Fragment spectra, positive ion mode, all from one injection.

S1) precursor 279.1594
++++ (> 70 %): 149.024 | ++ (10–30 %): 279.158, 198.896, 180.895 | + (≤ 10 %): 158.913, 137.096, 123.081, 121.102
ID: Fragments: 149.024 C8H5O3+, 137.096 C9H13O+, 123.081 C8H11O+, 121.102 C9H13+. C16H23O4+; most likely C16H22O4 as [M+H]+. No structure assigned. (p = 1.00). Retention 2.3 min.
Ranked candidates for C16H22O4 [M+H]+: Dibutyl phthalate, CCCCOC(=O)c1ccccc1C(=O)OCCCC 0.30 | Diisobutyl phthalate, CC(C)COC(=O)c1ccccc1C(=O)OCC(C)C 0.05 | Octyl hydrogen phthalate, CCCCCCCCOC(=O)c1ccccc1C(=O)O 0.03 | none of these 0.62

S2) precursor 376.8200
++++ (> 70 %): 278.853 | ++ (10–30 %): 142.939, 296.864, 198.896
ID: Reads as inorganic or metal-containing ion. (p = 0.80). Retention 2.2 min.

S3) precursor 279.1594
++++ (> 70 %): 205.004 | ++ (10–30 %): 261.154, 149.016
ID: Ion formula C16H23O4+; adduct and structure open. A better scan would help confirm this. Much of the strong signal is not assigned to this ion. Retention 2.3 min.

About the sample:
Instrument: LTQ Velos ETD
Sample: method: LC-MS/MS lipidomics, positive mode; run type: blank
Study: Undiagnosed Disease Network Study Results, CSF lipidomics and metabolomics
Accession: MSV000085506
